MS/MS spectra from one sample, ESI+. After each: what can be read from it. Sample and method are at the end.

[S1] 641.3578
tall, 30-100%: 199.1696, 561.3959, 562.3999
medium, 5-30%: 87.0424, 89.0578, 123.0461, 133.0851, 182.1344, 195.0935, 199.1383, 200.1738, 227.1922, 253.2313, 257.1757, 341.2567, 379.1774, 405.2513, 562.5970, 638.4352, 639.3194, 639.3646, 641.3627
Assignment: No formula scored well. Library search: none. RT = 5.7 min

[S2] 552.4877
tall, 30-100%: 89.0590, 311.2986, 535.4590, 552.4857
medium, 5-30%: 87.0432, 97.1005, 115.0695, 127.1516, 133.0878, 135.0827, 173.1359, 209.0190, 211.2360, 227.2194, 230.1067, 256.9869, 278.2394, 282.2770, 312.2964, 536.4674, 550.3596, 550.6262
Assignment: Mass differences fit NH3 to 535.4590. Fragments with one fitting formula: 97.1005 C7H13+, 89.0590 C4H9O2+, 87.0432 C4H7O2+. Commonly read as 89.0590 (polyethylene glycol unit), though other structures fit. No formula scored well. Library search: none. RT = 8.5 min

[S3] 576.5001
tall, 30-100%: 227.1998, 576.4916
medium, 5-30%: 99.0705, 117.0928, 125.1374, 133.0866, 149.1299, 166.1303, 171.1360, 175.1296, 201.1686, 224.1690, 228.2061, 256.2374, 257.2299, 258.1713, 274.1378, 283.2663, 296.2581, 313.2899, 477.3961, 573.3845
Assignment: Fragments with one fitting formula: 133.0866 C6H13O3+. No formula scored well. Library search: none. RT = 9.3 min

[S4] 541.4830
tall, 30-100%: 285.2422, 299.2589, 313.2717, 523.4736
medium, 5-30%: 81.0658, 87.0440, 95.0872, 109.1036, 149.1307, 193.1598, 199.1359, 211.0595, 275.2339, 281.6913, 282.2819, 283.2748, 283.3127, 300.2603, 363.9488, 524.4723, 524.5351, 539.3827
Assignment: Likely formula C33H64O5 ([M+H]+, ion C33H65O5+). (p = 0.80). RT = 9.0 min.
Peak assignments: 87.0440 C4H7O2+; 285.2422 C17H33O3+; 299.2589 C18H35O3+; 313.2717 C19H37O3+; 523.4736 C33H63O4+

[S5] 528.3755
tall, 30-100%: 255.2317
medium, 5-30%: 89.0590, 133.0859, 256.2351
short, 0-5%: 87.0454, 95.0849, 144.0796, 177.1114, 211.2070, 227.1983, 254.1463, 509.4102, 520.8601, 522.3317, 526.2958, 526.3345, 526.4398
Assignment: Fragments with one fitting formula: 133.0859 C6H13O3+, 89.0590 C4H9O2+. No formula scored well. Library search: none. RT = 6.8 min

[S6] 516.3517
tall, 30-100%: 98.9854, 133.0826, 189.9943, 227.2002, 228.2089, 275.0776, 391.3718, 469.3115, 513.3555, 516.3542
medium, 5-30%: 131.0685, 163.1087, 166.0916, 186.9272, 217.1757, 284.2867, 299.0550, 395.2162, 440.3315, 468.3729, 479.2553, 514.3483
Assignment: Best ion formula, uncertain: C27H50NO8+. The call may need more than this one scan. RT = 9.3 min

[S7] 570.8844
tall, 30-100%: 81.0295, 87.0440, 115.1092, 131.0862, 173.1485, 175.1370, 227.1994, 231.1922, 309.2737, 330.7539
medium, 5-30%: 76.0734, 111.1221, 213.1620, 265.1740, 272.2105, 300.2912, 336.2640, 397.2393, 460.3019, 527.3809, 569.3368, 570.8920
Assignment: Fragments with one fitting formula: 131.0862 C10H11+, 87.0440 C4H7O2+. No formula scored well. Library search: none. RT = 8.6 min

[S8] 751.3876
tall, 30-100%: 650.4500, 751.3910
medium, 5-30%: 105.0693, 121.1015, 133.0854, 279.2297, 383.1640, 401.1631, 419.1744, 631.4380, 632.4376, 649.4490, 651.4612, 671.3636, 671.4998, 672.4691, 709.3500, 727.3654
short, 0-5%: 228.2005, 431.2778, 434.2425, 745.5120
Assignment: Fragments with one fitting formula: 121.1015 C9H13+, 105.0693 C8H9+. No formula scored well. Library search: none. RT = 5.7 min

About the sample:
Sample origin: Homo sapiens
MS platform: maXis impact HD
Sample: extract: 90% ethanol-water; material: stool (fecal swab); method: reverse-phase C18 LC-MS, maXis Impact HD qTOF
Dataset: American Gut Phase 1 - Metabolomics
Keywords: human, stool, fecal, metabolome
MassIVE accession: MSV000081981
